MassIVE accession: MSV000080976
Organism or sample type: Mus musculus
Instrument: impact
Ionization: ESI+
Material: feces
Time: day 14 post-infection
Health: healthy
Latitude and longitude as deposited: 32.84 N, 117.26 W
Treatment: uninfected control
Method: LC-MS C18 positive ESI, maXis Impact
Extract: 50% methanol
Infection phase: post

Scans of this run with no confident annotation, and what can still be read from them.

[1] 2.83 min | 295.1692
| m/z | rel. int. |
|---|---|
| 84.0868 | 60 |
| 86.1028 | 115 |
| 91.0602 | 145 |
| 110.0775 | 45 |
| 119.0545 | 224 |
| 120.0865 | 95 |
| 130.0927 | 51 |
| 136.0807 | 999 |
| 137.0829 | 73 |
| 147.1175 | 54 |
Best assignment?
Tentative composition C15H23N2O4+. This scan alone may not settle the call. Some main peaks are unassigned, so the spectrum may be mixed.

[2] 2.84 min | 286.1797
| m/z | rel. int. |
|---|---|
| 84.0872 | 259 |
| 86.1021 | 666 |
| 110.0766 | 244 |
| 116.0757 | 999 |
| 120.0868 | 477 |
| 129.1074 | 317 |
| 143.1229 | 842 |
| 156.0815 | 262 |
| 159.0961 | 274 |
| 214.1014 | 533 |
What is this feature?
C13H24N3O4+; most likely C13H23N3O4 as [M+H]+. No structure assigned. Some main peaks are unassigned, so the spectrum may be mixed.

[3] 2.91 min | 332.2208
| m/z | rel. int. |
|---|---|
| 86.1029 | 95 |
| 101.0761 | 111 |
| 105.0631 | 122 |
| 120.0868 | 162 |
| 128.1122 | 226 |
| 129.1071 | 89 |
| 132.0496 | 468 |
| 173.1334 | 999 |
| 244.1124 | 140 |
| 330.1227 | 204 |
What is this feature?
C15H30N3O5+; most likely C15H29N3O5 as [M+H]+. No structure assigned. Some main peaks are unassigned, so the spectrum may be mixed.

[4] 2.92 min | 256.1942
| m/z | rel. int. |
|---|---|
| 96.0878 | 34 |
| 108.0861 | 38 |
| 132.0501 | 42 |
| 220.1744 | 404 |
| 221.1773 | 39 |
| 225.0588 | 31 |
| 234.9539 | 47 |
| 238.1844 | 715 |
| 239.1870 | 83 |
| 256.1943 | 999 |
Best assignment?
Tentative composition C14H26NO3+. This scan alone may not settle the call.

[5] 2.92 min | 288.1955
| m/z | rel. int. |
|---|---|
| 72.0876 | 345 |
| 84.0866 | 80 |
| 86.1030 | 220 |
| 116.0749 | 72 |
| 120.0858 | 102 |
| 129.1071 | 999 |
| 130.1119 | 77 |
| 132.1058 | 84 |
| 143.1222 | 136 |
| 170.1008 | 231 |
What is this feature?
Composition C13H26N3O4+; not identified further. This scan alone may not settle the call. Some main peaks are unassigned, so the spectrum may be mixed.

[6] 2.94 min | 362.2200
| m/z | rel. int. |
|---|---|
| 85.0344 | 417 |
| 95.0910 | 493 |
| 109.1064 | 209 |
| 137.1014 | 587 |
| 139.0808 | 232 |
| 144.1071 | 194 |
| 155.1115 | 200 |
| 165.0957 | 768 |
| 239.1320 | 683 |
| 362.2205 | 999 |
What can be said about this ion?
Tentative composition C17H32NO7+. Some main peaks are unassigned, so the spectrum may be mixed.

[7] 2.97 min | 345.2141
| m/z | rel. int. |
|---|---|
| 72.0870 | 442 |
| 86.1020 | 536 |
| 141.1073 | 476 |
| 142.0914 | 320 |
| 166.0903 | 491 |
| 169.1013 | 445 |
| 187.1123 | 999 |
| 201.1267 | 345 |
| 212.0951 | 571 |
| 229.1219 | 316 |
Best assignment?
C15H29N4O5+; most likely C15H28N4O5 as [M+H]+. No structure assigned.

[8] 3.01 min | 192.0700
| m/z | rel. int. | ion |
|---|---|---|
| 118.0703 | 54 | C5H12NS+ loss of C2H2O3 |
| 128.0547 | 549 | C6H10NS+ loss of CH2O2 + H2O |
| 129.0546 | 46 | C6H9O3+ loss of CH5NS |
| 132.0494 | 191 | C5H10NOS+ loss of C2H4O2 |
| 146.0651 | 999 | C6H12NOS+ loss of CH2O2 |
| 147.0681 | 69 |  |
Best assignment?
[M+H]+ of C7H13NO3S; best candidate, uncertain: N-acetyl-dl-methionine, CSCCC(NC(C)=O)C(=O)O. Estimated probability 0.52.
Possible structures for C7H13NO3S [M+H]+ (probability): 0.52 N-acetyl-dl-methionine, CSCCC(NC(C)=O)C(=O)O; 0.05 CC(=O)CNC(CCS)C(=O)O; 0.43 other

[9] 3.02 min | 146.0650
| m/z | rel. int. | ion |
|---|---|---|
| 91.0599 | 144 |  |
| 105.0502 | 101 |  |
| 117.0623 | 94 |  |
| 118.0696 | 51 | C5H12NS+ loss of CO |
| 128.0547 | 999 | C6H10NS+ loss of H2O |
| 129.0526 | 342 |  |
| 130.0481 | 51 |  |
| 130.0674 | 43 |  |
| 132.0496 | 55 | C5H10NOS+ loss of CH2 |
| 146.0651 | 367 | C6H12NOS+ (precursor) |
Identity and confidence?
C6H12NOS+; most likely C6H11NOS as [M+H]+. No structure assigned. This scan alone may not settle the call. Estimated probability 0.75.

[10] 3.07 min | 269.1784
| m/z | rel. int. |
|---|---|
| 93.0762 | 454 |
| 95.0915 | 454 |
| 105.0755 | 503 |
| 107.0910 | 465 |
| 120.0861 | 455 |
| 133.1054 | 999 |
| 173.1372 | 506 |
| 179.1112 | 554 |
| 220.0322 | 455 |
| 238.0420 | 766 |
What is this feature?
Tentative composition C15H25O4+. This scan alone may not settle the call. Some main peaks are unassigned, so the spectrum may be mixed.

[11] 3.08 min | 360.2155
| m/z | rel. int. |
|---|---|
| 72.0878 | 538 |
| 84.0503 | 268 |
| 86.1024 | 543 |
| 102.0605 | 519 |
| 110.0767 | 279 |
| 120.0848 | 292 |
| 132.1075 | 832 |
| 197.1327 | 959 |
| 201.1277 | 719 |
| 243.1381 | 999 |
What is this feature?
C16H30N3O6+; most likely C16H29N3O6 as [M+H]+. No structure assigned. Some main peaks are unassigned, so the spectrum may be mixed.

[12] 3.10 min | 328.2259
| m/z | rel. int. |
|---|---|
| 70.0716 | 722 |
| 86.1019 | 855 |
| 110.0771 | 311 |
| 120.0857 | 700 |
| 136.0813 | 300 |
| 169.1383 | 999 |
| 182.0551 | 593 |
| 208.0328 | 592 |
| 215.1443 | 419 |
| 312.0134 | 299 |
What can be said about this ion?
Tentative composition C16H30N3O4+. This scan alone may not settle the call. Some main peaks are unassigned, so the spectrum may be mixed.

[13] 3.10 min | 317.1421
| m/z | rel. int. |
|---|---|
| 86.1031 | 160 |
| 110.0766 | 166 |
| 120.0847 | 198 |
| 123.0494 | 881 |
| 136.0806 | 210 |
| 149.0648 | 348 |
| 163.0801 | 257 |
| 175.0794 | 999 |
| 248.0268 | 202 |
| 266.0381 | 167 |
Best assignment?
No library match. No formula scored well.

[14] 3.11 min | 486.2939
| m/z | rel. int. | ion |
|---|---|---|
| 70.0716 | 170 |  |
| 86.1025 | 227 |  |
| 110.0770 | 198 |  |
| 136.0809 | 223 |  |
| 157.1032 | 252 | C12H13+ |
| 157.1388 | 179 |  |
| 185.0970 | 171 | C13H13O+ |
| 185.1332 | 176 | C14H17+ |
| 215.1435 | 999 | C15H19O+ |
| 302.1727 | 179 | C13H24N3O5+ loss of C9H16N2O2 |
What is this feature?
C22H40N5O7+; most likely C22H39N5O7 as [M+H]+. No structure assigned. Class: Polypeptides. This scan alone may not settle the call. Estimated probability 0.80.

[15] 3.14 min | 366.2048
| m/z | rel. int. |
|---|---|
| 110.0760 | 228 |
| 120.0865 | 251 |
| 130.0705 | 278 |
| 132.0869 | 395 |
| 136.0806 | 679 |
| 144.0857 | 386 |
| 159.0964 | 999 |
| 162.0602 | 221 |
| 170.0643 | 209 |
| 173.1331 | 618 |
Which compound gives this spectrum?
Tentative composition C18H28N3O5+.

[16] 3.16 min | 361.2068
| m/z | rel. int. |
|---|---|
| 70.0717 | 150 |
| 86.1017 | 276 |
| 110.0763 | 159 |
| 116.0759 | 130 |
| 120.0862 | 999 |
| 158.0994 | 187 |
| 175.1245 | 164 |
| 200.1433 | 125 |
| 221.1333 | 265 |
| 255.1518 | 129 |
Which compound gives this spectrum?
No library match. No formula scored well.

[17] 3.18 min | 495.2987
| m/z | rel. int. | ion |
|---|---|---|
| 112.1175 | 68 |  |
| 155.1229 | 104 |  |
| 225.0950 | 80 |  |
| 350.1782 | 52 | C22H24NO3+ loss of C6H15N3O |
| 421.2150 | 111 | C25H29N2O4+ loss of C3H10N2 |
| 452.2569 | 85 | C26H34N3O4+ loss of C2H5N |
| 466.2726 | 280 | C27H36N3O4+ loss of CH3N |
| 467.2756 | 97 |  |
| 478.2725 | 126 | C28H36N3O4+ loss of NH3 |
| 495.2990 | 999 | C28H39N4O4+ (precursor) |
Identity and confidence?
C28H39N4O4+; most likely C28H38N4O4 as [M+H]+. No structure assigned. Class: Macrolactams. Estimated probability 0.77.
Possible structures for C28H38N4O4 [M+H]+ (probability): 0.17 O=C1CC2NCCCNCCCCN(CCCN1)C(=O)CCc1ccc(O)c(c1)Oc1ccc2cc1 (in silico); 0.83 other

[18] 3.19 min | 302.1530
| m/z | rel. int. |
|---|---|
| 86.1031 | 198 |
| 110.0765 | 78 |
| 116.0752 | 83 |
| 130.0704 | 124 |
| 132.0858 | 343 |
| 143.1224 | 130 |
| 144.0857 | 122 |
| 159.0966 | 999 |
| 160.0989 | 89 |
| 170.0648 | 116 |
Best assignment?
Tentative composition C16H20N3O3+. This scan alone may not settle the call. Some main peaks are unassigned, so the spectrum may be mixed.

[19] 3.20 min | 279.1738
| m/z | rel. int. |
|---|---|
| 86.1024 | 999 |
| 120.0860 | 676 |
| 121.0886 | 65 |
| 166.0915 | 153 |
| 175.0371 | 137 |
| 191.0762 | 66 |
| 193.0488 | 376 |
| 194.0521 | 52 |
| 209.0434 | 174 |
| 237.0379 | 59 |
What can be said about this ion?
Tentative composition C15H23N2O3+. This scan alone may not settle the call. Some main peaks are unassigned, so the spectrum may be mixed.

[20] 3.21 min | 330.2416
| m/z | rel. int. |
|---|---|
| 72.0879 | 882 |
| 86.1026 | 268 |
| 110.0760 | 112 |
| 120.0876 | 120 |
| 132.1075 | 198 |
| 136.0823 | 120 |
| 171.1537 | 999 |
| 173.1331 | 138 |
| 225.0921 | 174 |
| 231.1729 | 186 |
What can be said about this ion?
Tentative composition C16H32N3O4+. Some main peaks are unassigned, so the spectrum may be mixed.

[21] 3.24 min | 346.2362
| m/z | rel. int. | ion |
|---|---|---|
| 74.0660 | 72 |  |
| 86.1020 | 347 |  |
| 101.0756 | 105 |  |
| 110.0769 | 89 |  |
| 120.0868 | 83 |  |
| 142.1278 | 238 |  |
| 143.1226 | 107 |  |
| 169.1374 | 47 |  |
| 187.1481 | 999 | C14H19+ loss of C2H13N3O5 |
| 215.1440 | 47 | C15H19O+ loss of CH13N3O4 |
Best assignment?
Tentative composition C16H32N3O5+. This scan alone may not settle the call. Estimated probability 0.71.

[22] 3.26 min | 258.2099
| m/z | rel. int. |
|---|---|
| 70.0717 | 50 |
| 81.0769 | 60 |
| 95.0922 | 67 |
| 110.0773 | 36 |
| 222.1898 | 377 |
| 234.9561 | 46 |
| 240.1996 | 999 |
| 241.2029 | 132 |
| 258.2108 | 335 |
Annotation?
Tentative composition C14H28NO3+. This scan alone may not settle the call.

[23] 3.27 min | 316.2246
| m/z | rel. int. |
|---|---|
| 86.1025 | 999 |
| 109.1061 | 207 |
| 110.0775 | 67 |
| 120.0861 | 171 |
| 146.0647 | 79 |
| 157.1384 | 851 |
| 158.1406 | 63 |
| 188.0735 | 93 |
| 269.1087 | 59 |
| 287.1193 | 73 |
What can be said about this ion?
C15H30N3O4+; most likely C15H29N3O4 as [M+H]+. No structure assigned. Some main peaks are unassigned, so the spectrum may be mixed.

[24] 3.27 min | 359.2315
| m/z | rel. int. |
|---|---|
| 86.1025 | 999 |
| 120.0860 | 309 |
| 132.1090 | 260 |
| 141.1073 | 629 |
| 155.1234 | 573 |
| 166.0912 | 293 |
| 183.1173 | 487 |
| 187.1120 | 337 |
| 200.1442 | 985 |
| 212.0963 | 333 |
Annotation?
Tentative composition C16H31N4O5+. This scan alone may not settle the call. Some main peaks are unassigned, so the spectrum may be mixed.

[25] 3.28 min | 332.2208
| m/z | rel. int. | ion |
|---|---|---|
| 70.0724 | 84 |  |
| 72.0876 | 97 |  |
| 86.1027 | 512 |  |
| 110.0763 | 103 |  |
| 120.0859 | 159 |  |
| 123.0502 | 71 |  |
| 128.1126 | 151 |  |
| 132.1071 | 65 |  |
| 171.1551 | 78 |  |
| 173.1336 | 999 | C13H17+ loss of C2H13N3O5 |
Annotation?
Tentative composition C15H30N3O5+. Estimated probability 0.68.
Possible structures for C15H29N3O5 [M+H]+ (probability): 0.15 Ser-Leu-Leu, CC(C)CC(NC(=O)C(CC(C)C)NC(=O)C(N)CO)C(=O)O; 0.04 Ser-Ile-Ile, CCC(C)C(NC(=O)C(NC(=O)C(N)CO)C(C)CC)C(=O)O; 0.04 Thr-Val-Leu, CC(C)CC(NC(=O)C(NC(=O)C(N)C(C)O)C(C)C)C(=O)O; 0.04 Ser-Ile-Leu, CCC(C)C(NC(=O)C(N)CO)C(=O)NC(CC(C)C)C(=O)O; 0.03 Ser-Leu-Ile, CCC(C)C(NC(=O)C(CC(C)C)NC(=O)C(N)CO)C(=O)O; 0.70 other

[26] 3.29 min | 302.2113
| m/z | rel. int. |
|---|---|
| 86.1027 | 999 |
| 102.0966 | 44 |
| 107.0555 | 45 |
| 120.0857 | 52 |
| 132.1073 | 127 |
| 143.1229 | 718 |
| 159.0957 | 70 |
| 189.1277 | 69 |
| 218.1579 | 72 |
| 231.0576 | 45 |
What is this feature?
Tentative composition C14H28N3O4+. Some main peaks are unassigned, so the spectrum may be mixed.

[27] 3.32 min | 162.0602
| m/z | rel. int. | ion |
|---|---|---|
| 89.0442 | 184 |  |
| 92.0561 | 26 |  |
| 94.0716 | 21 |  |
| 116.0551 | 465 | C5H10NS+ loss of CH2O2 |
| 117.0596 | 29 |  |
| 120.0498 | 88 | C4H10NOS+ loss of C2H2O |
| 134.0664 | 40 |  |
| 144.0498 | 241 | C6H10NOS+ loss of H2O |
| 145.0524 | 26 |  |
| 162.0601 | 999 | C6H12NO2S+ (precursor) |
Which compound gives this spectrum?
C6H12NO2S+; most likely C6H11NO2S as [M+H]+. No structure assigned. This scan alone may not settle the call. Estimated probability 0.73.

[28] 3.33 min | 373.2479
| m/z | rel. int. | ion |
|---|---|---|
| 84.0498 | 229 |  |
| 86.1029 | 999 |  |
| 102.0606 | 149 |  |
| 120.0869 | 187 |  |
| 132.1069 | 276 |  |
| 196.1492 | 202 |  |
| 197.1328 | 673 | C15H17+ loss of C2H16N4O5 |
| 215.1435 | 487 | C15H19O+ loss of C2H14N4O4 |
| 242.1544 | 428 | C16H20NO+ loss of CH13N3O4 |
| 243.1393 | 261 |  |
What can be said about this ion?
C17H33N4O5+; most likely C17H32N4O5 as [M+H]+. No structure assigned. Estimated probability 0.89.

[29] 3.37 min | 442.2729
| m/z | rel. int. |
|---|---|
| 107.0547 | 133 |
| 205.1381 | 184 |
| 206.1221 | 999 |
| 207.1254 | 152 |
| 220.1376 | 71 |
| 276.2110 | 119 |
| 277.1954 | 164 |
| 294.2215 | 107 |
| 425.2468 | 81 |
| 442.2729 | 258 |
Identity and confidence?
C25H36N3O4+; most likely C25H35N3O4 as [M+H]+. No structure assigned. Some main peaks are unassigned, so the spectrum may be mixed.

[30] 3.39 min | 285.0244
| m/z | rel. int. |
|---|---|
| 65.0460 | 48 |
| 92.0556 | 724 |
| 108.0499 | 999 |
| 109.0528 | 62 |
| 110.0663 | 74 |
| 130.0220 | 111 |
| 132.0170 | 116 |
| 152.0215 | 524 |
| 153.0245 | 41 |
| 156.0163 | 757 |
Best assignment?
Tentative composition C10H10ClN4O2S+. Some main peaks are unassigned, so the spectrum may be mixed.

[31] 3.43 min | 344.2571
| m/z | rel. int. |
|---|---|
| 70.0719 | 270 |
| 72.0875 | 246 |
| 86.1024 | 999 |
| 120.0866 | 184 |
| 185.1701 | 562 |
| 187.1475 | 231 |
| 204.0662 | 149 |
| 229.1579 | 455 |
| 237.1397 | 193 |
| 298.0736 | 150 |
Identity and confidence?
C17H34N3O4+; most likely C17H33N3O4 as [M+H]+. No structure assigned. Some main peaks are unassigned, so the spectrum may be mixed.

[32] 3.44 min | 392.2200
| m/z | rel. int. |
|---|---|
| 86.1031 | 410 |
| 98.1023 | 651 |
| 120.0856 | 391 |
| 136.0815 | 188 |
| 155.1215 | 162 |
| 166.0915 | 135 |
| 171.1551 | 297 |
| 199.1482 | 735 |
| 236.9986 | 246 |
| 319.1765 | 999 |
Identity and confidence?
Tentative composition C20H30N3O5+. This scan alone may not settle the call.

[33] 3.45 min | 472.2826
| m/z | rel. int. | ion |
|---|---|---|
| 137.0648 | 262 |  |
| 205.1381 | 165 |  |
| 206.1220 | 969 |  |
| 235.1482 | 179 | C18H19+ |
| 236.1323 | 999 |  |
| 237.1348 | 159 |  |
| 277.1957 | 166 | C21H25+ loss of C5H13N3O5 |
| 307.2059 | 157 |  |
| 455.2568 | 157 | C26H35N2O5+ loss of NH3 |
| 472.2829 | 609 | C26H38N3O5+ (precursor) |
Annotation?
Tentative composition C26H38N3O5+. Estimated probability 0.64.
Possible structures for C26H37N3O5 [M+H]+ (probability): 0.07 COc1cc(CCC(=O)NCCCN(CCCCN)C(=O)CCc2ccc(O)cc2)ccc1O (in silico); 0.03 COc1cc(CCC(=O)NCCCCNCCCNC(=O)CCc2ccc(O)cc2)ccc1O (in silico); 0.90 other

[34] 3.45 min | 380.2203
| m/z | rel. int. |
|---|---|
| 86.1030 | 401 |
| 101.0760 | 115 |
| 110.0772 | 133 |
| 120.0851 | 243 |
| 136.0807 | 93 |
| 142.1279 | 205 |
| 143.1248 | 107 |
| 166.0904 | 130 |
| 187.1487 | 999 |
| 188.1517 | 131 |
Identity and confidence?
C19H30N3O5+; most likely C19H29N3O5 as [M+H]+. No structure assigned. Some main peaks are unassigned, so the spectrum may be mixed.
